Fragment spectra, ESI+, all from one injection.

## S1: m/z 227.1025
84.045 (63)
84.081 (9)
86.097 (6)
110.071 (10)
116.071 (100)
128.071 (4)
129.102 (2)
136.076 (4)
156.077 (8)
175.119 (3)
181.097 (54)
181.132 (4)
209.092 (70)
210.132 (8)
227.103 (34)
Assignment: [M+H]+ of C10H14N2O4; a weak lead is PyroGlu-Pro, O=C1CCC(C(=O)N2CCCC2C(=O)O)N1 or something close to it. Likely class: Carboxylic acids and derivatives. Estimated probability 0.52. Eluted at 38 s.
Peak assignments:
84.045 C4H6NO+
84.081 C5H10N+
86.097 C5H12N+
116.071 C5H10NO2+
136.076 C8H10NO+ (loss of C2H5NO3)
181.097 C9H13N2O2+ (loss of CH2O2)
209.092 C10H13N2O3+ (loss of H2O)
227.103 C10H15N2O4+ precursor
Candidates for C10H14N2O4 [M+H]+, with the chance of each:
PyroGlu-Pro, O=C1CCC(C(=O)N2CCCC2C(=O)O)N1 (0.52)
CC1=NC(C(=O)N2CCCC2C(=O)O)CO1 (0.05)
Cyclo(Pro-Glu), O=C(O)CCC1NC(=O)C2CCCN2C1=O (0.03)
none of these (0.40)

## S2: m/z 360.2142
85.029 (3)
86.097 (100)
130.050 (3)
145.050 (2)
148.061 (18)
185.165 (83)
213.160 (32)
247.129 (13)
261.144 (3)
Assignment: [M+H]+ of C16H29N3O6; a weak lead is Ile-Val-Glu, CCC(C)C(N)C(=O)NC(C(=O)NC(CCC(=O)O)C(=O)O)C(C)C or something close to it. Likely class: Polypeptides. Estimated probability 0.52. Eluted at 45 s.
Peak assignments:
86.097 C5H12N+
148.061 C5H10NO4+
185.165 C10H21N2O+
213.160 C11H21N2O2+
247.129 C10H19N2O5+
Candidates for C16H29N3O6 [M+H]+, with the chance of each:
Leu-Val-Glu, CC(C)CC(N)C(=O)NC(C(=O)NC(CCC(=O)O)C(=O)O)C(C)C (0.18)
Ile-Val-Glu, CCC(C)C(N)C(=O)NC(C(=O)NC(CCC(=O)O)C(=O)O)C(C)C (0.09)
Val-Leu-Glu, CC(C)CC(NC(=O)C(N)C(C)C)C(=O)NC(CCC(=O)O)C(=O)O (0.04)
none of these (0.69)

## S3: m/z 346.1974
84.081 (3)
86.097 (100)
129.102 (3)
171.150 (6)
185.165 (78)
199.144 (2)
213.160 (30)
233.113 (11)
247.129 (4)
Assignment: C15H28N3O6+; most likely C15H27N3O6 as [M+H]+. No structure assigned. Likely class: Polypeptides. Estimated probability 1.00. Eluted at 39 s.
Peak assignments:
86.097 C5H12N+
171.150 C9H19N2O+
185.165 C10H21N2O+
213.160 C11H21N2O2+
233.113 C9H17N2O5+
Candidates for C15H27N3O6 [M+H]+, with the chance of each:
Leu-Val-Asp, CC(C)CC(N)C(=O)NC(C(=O)NC(CC(=O)O)C(=O)O)C(C)C (0.30)
Ile-Val-Asp, CCC(C)C(N)C(=O)NC(C(=O)NC(CC(=O)O)C(=O)O)C(C)C (0.10)
none of these (0.60)

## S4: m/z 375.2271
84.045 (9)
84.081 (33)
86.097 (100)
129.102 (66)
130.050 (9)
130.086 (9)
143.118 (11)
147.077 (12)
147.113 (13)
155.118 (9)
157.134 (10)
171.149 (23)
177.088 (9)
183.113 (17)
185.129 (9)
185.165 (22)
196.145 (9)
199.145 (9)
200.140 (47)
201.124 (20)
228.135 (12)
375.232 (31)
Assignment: Best ion formula, uncertain: C16H31N4O6+. Another ion of the same compound would help confirm this. Estimated probability 0.71. Eluted at 37 s.
Peak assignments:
84.045 C4H6NO+
84.081 C5H10N+
86.097 C5H12N+
129.102 C6H13N2O+
130.050 C5H8NO3+
130.086 C6H12NO2+
143.118 C7H15N2O+
147.077 C5H11N2O3+
147.113 C6H15N2O2+
155.118 C8H15N2O+
157.134 C8H17N2O+
171.149 C9H19N2O+
177.088 C6H13N2O4+
183.113 C9H15N2O2+
185.129 C9H17N2O2+
185.165 C10H21N2O+
196.145 C10H18N3O+
199.145 C10H19N2O2+
200.140 C9H18N3O2+
201.124 C9H17N2O3+
228.135 C10H18N3O3+

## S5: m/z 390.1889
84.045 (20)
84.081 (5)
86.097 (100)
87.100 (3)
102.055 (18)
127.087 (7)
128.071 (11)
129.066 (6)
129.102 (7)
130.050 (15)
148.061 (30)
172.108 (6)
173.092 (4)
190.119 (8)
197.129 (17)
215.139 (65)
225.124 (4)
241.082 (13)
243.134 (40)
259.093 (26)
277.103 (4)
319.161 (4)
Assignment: [M+H]+ of C16H27N3O8; a weak lead is Leu-Glu-Glu, CC(C)CC(N)C(=O)NC(CCC(=O)O)C(=O)NC(CCC(=O)O)C(=O)O or something close to it. Likely class: Polypeptides. Estimated probability 0.52. Eluted at 35 s.
Peak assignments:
84.045 C4H6NO+
84.081 C5H10N+
86.097 C5H12N+
102.055 C4H8NO2+
127.087 C6H11N2O+
128.071 C6H10NO2+
129.066 C5H9N2O2+
129.102 C6H13N2O+
130.050 C5H8NO3+
148.061 C5H10NO4+
172.108 C7H14N3O2+
173.092 C7H13N2O3+
190.119 C7H16N3O3+
197.129 C10H17N2O2+
215.139 C10H19N2O3+
241.082 C10H13N2O5+
243.134 C11H19N2O4+
259.093 C10H15N2O6+
277.103 C10H17N2O7+
Candidates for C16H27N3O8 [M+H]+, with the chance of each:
Leu-Glu-Glu, CC(C)CC(N)C(=O)NC(CCC(=O)O)C(=O)NC(CCC(=O)O)C(=O)O (0.40)
Ile-Glu-Glu, CCC(C)C(N)C(=O)NC(CCC(=O)O)C(=O)NC(CCC(=O)O)C(=O)O (0.06)
none of these (0.54)

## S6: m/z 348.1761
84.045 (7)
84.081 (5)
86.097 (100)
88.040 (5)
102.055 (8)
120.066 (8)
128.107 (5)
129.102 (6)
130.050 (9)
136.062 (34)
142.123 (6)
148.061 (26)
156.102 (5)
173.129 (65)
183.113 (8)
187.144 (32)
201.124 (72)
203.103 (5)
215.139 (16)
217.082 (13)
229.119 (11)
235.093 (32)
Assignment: C14H26N3O7+; most likely C14H25N3O7 as [M+H]+. No structure assigned. Likely class: Polypeptides. Estimated probability 0.98. Eluted at 34 s.
Peak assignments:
84.045 C4H6NO+
84.081 C5H10N+
86.097 C5H12N+
88.040 C3H6NO2+
102.055 C4H8NO2+
120.066 C4H10NO3+
128.107 C7H14NO+
129.102 C6H13N2O+
130.050 C5H8NO3+
142.123 C8H16NO+
148.061 C5H10NO4+
156.102 C8H14NO2+
173.129 C8H17N2O2+
183.113 C9H15N2O2+
187.144 C9H19N2O2+
201.124 C9H17N2O3+
203.103 C8H15N2O4+
215.139 C10H19N2O3+
217.082 C8H13N2O5+
229.119 C10H17N2O4+
235.093 C8H15N2O6+
Candidates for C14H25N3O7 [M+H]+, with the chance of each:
Leu-Ser-Glu, CC(C)CC(N)C(=O)NC(CO)C(=O)NC(CCC(=O)O)C(=O)O (0.17)
none of these (0.83)

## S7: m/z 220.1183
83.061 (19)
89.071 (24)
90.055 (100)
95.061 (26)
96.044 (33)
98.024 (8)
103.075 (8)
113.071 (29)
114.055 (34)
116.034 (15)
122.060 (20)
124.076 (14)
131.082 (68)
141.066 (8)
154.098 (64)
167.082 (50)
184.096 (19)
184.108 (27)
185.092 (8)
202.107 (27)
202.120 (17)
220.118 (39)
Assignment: [M+H]+ of C9H17NO5; a weak lead is pantothenic acid, CC(C)(CO)C(O)C(=O)NCCC(=O)O or something close to it. Eluted at 38 s.

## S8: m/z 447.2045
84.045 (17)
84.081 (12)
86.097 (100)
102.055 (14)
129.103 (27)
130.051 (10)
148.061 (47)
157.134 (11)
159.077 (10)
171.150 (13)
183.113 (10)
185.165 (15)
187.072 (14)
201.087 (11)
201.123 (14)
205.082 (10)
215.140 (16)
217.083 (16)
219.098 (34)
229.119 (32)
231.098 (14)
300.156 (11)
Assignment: Low-mass fragments fit 130.051 C5H8NO3+, 102.055 C4H8NO2+, 86.097 C5H12N+, 84.081 C5H10N+, 84.045 C4H6NO+. Eluted at 37 s.

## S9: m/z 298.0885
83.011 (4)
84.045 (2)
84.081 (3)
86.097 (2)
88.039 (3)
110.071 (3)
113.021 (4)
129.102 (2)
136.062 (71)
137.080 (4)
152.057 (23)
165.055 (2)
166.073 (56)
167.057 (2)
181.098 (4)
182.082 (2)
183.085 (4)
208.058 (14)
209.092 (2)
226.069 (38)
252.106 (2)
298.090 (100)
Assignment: C11H17NNaO7+; most likely C11H17NO7 as [M+Na]+. No structure assigned. Eluted at 35 s.

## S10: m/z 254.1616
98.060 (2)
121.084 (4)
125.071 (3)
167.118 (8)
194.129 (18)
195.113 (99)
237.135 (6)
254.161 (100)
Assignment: [M+H]+ of C11H19N5O2; a weak lead is Verpacamide A, NC(N)=NCCCC1NC(=O)C2CCCN2C1=O or something close to it. Likely class: Carboxylic acids and derivatives. Estimated probability 0.60. Eluted at 31 s.
Peak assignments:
167.118 C9H15N2O+ (loss of C2H5N3O)
194.129 C10H16N3O+ (loss of CH4N2O)
195.113 C10H15N2O2+ (loss of CH5N3)
237.135 C11H17N4O2+ (loss of NH3)
254.161 C11H20N5O2+ precursor
Candidates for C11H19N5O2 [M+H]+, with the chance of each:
Verpacamide A, NC(N)=NCCCC1NC(=O)C2CCCN2C1=O (0.60)
none of these (0.40)

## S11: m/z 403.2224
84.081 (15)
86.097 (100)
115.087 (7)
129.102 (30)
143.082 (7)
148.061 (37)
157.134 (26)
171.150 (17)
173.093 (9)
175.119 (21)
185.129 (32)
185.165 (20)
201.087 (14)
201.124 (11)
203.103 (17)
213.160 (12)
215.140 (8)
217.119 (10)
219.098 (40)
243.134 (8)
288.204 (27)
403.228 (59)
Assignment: Formula candidates: C22H31N2O5+ (score 0.66, explains 95%). The first would be C22H30N2O5 as [M+H]+. Under C22H31N2O5+: assigned ions: 243.134 C11H19N2O4+, 219.098 C8H15N2O5+, 217.119 C9H17N2O4+, 215.140 C10H19N2O3+, 213.160 C11H21N2O2+, 203.103 C8H15N2O4+, 201.124 C9H17N2O3+, 201.087 C8H13N2O4+, 185.165 C10H21N2O+, 185.129 C9H17N2O2+, 173.093 C7H13N2O3+, 171.150 C9H19N2O+, 157.134 C8H17N2O+, 148.061 C5H10NO4+, 143.082 C6H11N2O2+, 129.102 C6H13N2O+, 115.087 C5H11N2O+, 86.097 C5H12N+, 84.081 C5H10N+. Eluted at 36 s.

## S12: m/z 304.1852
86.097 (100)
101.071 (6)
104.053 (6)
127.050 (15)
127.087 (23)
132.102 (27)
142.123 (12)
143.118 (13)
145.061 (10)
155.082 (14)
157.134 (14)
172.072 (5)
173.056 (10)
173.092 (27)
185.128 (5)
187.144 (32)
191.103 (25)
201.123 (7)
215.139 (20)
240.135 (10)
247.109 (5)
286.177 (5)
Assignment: C13H26N3O5+; most likely C13H25N3O5 as [M+H]+. No structure assigned. A better scan would help confirm this. Estimated probability 0.88. Eluted at 48 s.
Peak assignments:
86.097 C5H12N+
101.071 C4H9N2O+
127.050 C5H7N2O2+
127.087 C6H11N2O+
132.102 C6H14NO2+
142.123 C8H16NO+
143.118 C7H15N2O+
145.061 C5H9N2O3+
155.082 C7H11N2O2+
157.134 C8H17N2O+
172.072 C6H10N3O3+
173.056 C6H9N2O4+
173.092 C7H13N2O3+
185.128 C9H17N2O2+
187.144 C9H19N2O2+
191.103 C7H15N2O4+
201.123 C9H17N2O3+
215.139 C10H19N2O3+ (loss of C3H7NO2)
240.135 C11H18N3O3+ (loss of C2H8O2)
286.177 C13H24N3O4+ (loss of H2O)

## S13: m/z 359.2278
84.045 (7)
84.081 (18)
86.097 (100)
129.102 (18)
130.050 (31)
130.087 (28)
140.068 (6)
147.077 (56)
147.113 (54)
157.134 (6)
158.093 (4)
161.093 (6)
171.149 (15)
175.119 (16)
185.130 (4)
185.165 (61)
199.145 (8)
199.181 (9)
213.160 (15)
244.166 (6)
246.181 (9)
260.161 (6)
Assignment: C16H31N4O5+; most likely C16H30N4O5 as [M+H]+. No structure assigned. A better scan would help confirm this. Estimated probability 0.88. Eluted at 41 s.
Peak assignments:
84.045 C4H6NO+
84.081 C5H10N+
86.097 C5H12N+
129.102 C6H13N2O+
130.050 C5H8NO3+
130.087 C6H12NO2+
147.077 C5H11N2O3+
147.113 C6H15N2O2+
157.134 C8H17N2O+
161.093 C6H13N2O3+
171.149 C9H19N2O+
175.119 C6H15N4O2+
185.165 C10H21N2O+
199.145 C10H19N2O2+
199.181 C11H23N2O+
213.160 C11H21N2O2+
244.166 C11H22N3O3+
246.181 C11H24N3O3+
260.161 C11H22N3O4+ (loss of C5H9NO)

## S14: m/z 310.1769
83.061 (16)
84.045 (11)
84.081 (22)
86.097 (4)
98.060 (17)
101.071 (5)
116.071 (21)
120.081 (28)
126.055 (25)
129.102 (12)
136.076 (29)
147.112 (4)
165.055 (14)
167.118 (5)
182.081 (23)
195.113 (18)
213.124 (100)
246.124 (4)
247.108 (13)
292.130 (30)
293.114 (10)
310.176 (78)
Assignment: [M+H]+ of C15H23N3O4; a weak lead is Pro-Pro-Pro, O=C(O)C1CCCN1C(=O)C1CCCN1C(=O)C1CCCN1 or something close to it. Likely class: Polypeptides. Estimated probability 0.64. Eluted at 40 s.
Peak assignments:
83.061 C4H7N2+
84.045 C4H6NO+
84.081 C5H10N+
86.097 C5H12N+
98.060 C5H8NO+
101.071 C4H9N2O+
116.071 C5H10NO2+
120.081 C8H10N+
126.055 C6H8NO2+
129.102 C6H13N2O+
136.076 C8H10NO+
165.055 C9H9O3+
167.118 C9H15N2O+
182.081 C9H12NO3+
195.113 C10H15N2O2+
213.124 C10H17N2O3+ (loss of C5H7NO)
247.108 C13H15N2O3+ (loss of C2H9NO)
310.176 C15H24N3O4+ precursor
Candidates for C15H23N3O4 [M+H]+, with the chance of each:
Pro-Pro-Pro, O=C(O)C1CCCN1C(=O)C1CCCN1C(=O)C1CCCN1 (0.64)
none of these (0.36)

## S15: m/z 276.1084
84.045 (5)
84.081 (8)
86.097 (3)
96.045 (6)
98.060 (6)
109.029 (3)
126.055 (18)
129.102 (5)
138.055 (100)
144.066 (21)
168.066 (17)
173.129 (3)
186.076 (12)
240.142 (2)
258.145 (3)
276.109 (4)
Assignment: [M+H-H2O]+ of C11H19NO8, probably N-Acetylmuramic Acid, CC(=O)NC1C(O)OC(CO)C(O)C1OC(C)C(=O)O. Likely class: Organooxygen compounds. Estimated probability 0.77. Eluted at 32 s.
Peak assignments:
84.045 C4H6NO+
84.081 C5H10N+
96.045 C5H6NO+
98.060 C5H8NO+
126.055 C6H8NO2+
138.055 C7H8NO2+
144.066 C6H10NO3+
168.066 C8H10NO3+
186.076 C8H12NO4+ (loss of C3H6O3)
276.109 C11H18NO7+ precursor
Candidates, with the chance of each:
N-Acetylmuramic Acid, CC(=O)NC1C(O)OC(CO)C(O)C1OC(C)C(=O)O as [M+H-H2O]+ (0.77)
CC(O)=NC1C2OCC(O2)C(O)C1OC(C)C(=O)O as [M+H]+ (0.13)
none of these (0.10)

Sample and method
Sample origin: Bacillus subtilis
Acquired on: Q Exactive
Dataset: Bacillus-Fungus interaction IV
Keywords: metabolomics, microbial ecology, chemical ecology
